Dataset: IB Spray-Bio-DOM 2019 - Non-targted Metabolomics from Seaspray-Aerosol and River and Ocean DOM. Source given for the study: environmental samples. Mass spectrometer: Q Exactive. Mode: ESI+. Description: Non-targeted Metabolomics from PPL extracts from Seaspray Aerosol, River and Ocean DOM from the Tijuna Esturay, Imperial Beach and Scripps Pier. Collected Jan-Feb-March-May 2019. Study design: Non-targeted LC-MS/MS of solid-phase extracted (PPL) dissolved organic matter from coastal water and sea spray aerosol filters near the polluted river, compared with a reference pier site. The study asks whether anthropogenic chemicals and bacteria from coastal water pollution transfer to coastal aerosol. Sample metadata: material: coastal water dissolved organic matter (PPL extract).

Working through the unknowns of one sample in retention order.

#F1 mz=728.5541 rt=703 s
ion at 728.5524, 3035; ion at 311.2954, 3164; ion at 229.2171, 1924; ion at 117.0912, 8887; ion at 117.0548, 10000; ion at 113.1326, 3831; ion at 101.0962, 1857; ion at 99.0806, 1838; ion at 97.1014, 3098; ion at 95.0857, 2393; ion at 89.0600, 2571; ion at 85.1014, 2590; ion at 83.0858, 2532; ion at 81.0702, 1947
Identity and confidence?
Ion C37H78NO12+, likely [M+NH4]+ of C37H74O12; structure open. This scan alone may not settle the call. Estimated probability 0.79.

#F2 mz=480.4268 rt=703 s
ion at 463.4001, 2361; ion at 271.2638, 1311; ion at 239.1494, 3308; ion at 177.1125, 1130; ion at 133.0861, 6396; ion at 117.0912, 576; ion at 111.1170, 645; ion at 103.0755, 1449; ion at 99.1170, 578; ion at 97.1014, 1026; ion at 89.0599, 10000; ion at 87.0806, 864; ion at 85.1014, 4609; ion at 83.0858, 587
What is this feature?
Precursor loses NH3 to 463.4001. [M+NH4]+ of C26H54O6; a weak lead is 2-[2-[2-[2-(2-hexadecoxyethoxy)ethoxy]ethoxy]ethoxy]ethanol, CCCCCCCCCCCCCCCCOCCOCCOCCOCCOCCO or something close to it. Class: Organooxygen compounds. Estimated probability 0.52.
Chance of each structure for C26H54O6 [M+NH4]+: 2-[2-[2-[2-(2-hexadecoxyethoxy)ethoxy]ethoxy]ethoxy]ethanol, CCCCCCCCCCCCCCCCOCCOCCOCCOCCOCCO (0.34); other (0.66)

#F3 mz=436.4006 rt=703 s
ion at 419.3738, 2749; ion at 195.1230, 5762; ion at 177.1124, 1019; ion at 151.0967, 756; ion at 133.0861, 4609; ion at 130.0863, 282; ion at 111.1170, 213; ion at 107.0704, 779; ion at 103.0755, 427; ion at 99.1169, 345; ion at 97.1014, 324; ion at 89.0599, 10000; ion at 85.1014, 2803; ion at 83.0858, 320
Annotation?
Precursor loses NH3 to 419.3738. Likely 2-[2-[2-(2-hexadecoxyethoxy)ethoxy]ethoxy]ethanol, CCCCCCCCCCCCCCCCOCCOCCOCCOCCO or a close isomer (C24H50O5, [M+NH4]+). Class: Organooxygen compounds. Estimated probability 0.72.
Chance of each structure for C24H50O5 [M+NH4]+: 2-[2-[2-(2-hexadecoxyethoxy)ethoxy]ethoxy]ethanol, CCCCCCCCCCCCCCCCOCCOCCOCCOCCO (0.72); other (0.28)

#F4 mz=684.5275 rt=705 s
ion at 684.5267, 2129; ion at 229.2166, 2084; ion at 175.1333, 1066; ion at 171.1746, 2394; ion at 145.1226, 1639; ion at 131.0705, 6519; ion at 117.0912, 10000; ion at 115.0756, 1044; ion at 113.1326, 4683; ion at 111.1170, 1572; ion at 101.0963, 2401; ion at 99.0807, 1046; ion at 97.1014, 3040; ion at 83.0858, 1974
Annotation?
By mass alone: 131.0705 C6H11O3+, 117.0912 C6H13O2+, 113.1326 C8H17+, 101.0963 C6H13O+, 97.1014 C7H13+. Ranked ion formulas (unconfirmed): C35H74NO11+, score 0.13. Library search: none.

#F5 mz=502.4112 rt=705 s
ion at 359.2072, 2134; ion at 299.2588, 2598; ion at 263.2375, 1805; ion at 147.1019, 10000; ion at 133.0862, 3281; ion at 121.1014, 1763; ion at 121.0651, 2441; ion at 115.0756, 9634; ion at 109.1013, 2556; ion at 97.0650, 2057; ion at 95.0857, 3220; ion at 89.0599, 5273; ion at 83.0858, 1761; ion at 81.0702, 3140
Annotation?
Ion formula probably C28H56NO6+. Estimated probability 0.56.

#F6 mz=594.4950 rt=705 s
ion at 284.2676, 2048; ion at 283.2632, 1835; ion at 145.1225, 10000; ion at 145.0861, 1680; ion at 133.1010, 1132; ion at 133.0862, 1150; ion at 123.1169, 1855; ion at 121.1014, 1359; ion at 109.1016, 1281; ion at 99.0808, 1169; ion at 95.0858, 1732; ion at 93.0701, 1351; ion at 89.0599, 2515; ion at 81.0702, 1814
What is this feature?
By mass alone: 145.1225 C8H17O2+, 123.1169 C9H15+, 95.0858 C7H11+, 89.0599 C4H9O2+, 81.0702 C6H9+. Ranked ion formulas (unconfirmed): C32H68NO8+, score 0.81. The first would be C32H64O8 as [M+NH4]+. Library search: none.

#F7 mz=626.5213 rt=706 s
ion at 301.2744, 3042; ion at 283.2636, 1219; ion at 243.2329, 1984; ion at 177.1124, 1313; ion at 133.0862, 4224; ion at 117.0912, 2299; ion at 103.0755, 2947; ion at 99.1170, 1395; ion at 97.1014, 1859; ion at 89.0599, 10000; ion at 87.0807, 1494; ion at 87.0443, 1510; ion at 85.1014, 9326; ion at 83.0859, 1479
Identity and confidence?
Ion C33H72NO9+, likely [M+NH4]+ of C33H68O9; structure open. Class: Organooxygen compounds. Estimated probability 0.98.
Chance of each structure for C33H68O9 [M+NH4]+: CCCCCCCCCCCCOCC(C)OCC(C)OCC(C)OCC(C)OCC(C)OCCOCCOCCO (0.14); other (0.86)

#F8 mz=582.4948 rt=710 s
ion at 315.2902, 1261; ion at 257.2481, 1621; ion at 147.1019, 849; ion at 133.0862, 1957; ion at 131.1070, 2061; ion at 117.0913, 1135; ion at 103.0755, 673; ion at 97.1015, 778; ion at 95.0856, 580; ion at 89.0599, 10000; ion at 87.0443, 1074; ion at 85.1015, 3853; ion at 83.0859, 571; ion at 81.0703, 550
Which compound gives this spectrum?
[M+NH4]+ of C31H64O8; a weak lead is CCCCCCCCCCCCCCCCOCCOCCOCCOCCOCCOCCOCCOC or something close to it. Class: Organooxygen compounds. Estimated probability 0.51.
Chance of each structure for C31H64O8 [M+NH4]+: CCCCCCCCCCCCCCCCOCCOCCOCCOCCOCCOCCOCCOC (0.30); other (0.70)

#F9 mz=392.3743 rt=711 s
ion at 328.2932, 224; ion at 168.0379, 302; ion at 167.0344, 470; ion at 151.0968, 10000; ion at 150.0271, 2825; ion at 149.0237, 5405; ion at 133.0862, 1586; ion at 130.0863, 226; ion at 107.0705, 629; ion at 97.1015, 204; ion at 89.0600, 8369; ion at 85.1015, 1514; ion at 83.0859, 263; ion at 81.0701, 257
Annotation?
Likely 2-[2-(2-hexadecoxyethoxy)ethoxy]ethanol, CCCCCCCCCCCCCCCCOCCOCCOCCO or a close isomer (C22H46O4, [M+NH4]+). Estimated probability 0.72.
Chance of each structure for C22H46O4 [M+NH4]+: 2-[2-(2-hexadecoxyethoxy)ethoxy]ethanol, CCCCCCCCCCCCCCCCOCCOCCOCCO (0.72); other (0.28)

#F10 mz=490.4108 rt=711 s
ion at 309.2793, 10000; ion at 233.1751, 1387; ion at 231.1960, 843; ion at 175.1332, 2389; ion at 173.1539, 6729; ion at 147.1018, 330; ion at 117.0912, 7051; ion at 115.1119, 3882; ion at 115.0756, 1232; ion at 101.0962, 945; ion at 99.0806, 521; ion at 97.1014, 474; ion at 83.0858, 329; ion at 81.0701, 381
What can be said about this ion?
Ion formula C27H56NO6+; adduct and structure open. Another ion of the same compound would help confirm this. Estimated probability 0.91.

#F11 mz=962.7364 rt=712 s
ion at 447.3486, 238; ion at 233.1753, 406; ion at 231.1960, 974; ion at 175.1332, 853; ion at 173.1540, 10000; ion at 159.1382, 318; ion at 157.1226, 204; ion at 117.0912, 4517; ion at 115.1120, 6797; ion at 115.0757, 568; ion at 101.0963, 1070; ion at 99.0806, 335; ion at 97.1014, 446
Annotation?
Ion formula probably C49H104NO16+. Estimated probability 0.50.
Chance of each structure for C49H100O16 [M+NH4]+: CCCCOCC(C)OCC(C)OCC(C)OCC(C)OCC(C)OCC(C)OCC(C)OCC(C)OCC(C)OCC(C)OCC(C)OCC(C)OCC(C)OCC(C)OCC(C)O (in silico) (0.13); other (0.87)

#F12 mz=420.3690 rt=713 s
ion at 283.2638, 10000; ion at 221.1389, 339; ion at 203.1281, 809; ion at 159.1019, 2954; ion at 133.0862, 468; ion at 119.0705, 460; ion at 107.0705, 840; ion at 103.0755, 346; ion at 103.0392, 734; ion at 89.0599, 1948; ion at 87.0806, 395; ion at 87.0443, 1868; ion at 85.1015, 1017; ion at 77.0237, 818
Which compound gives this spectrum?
Ion C23H50NO5+, likely [M+NH4]+ of C23H46O5; structure open. Some main peaks are unassigned, so the spectrum may be mixed.

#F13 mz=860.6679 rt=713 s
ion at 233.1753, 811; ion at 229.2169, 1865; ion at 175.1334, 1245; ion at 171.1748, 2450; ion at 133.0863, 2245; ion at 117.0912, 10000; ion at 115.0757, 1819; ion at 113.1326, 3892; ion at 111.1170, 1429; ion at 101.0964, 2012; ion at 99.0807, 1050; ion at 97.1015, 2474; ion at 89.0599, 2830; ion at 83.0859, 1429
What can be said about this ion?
By mass alone: 171.1748 C11H23O+, 117.0912 C6H13O2+, 113.1326 C8H17+, 97.1015 C7H13+, 89.0599 C4H9O2+. Formula: undetermined. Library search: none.

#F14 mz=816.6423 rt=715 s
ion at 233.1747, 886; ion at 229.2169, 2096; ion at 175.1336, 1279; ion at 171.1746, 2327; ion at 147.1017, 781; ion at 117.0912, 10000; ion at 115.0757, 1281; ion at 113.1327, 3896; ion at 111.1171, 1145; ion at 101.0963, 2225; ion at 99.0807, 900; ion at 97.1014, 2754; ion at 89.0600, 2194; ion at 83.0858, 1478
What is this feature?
Ion C42H90NO13+, likely [M+NH4]+ of C42H86O13; structure open. Class: Organooxygen compounds. Estimated probability 0.78.
Chance of each structure for C42H86O13 [M+NH4]+: CCCCCCCCOCC(C)OCC(C)OCC(C)OCC(C)OCC(C)OCC(C)OCC(C)OCC(C)OCC(C)OCC(C)OCCOCCO (in silico) (0.10); other (0.90)

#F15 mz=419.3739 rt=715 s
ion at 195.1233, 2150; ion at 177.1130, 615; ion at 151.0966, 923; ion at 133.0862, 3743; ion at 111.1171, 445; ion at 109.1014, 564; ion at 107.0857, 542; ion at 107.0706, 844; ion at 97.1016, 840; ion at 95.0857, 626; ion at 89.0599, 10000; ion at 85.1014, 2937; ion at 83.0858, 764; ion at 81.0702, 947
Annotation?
Likely 2-[2-[2-(2-hexadecoxyethoxy)ethoxy]ethoxy]ethanol, CCCCCCCCCCCCCCCCOCCOCCOCCOCCO or a close isomer (C24H50O5, [M+H]+). Class: Organooxygen compounds. Estimated probability 0.74.
Chance of each structure for C24H50O5 [M+H]+: 2-[2-[2-(2-hexadecoxyethoxy)ethoxy]ethoxy]ethanol, CCCCCCCCCCCCCCCCOCCOCCOCCOCCO (0.74); other (0.26)
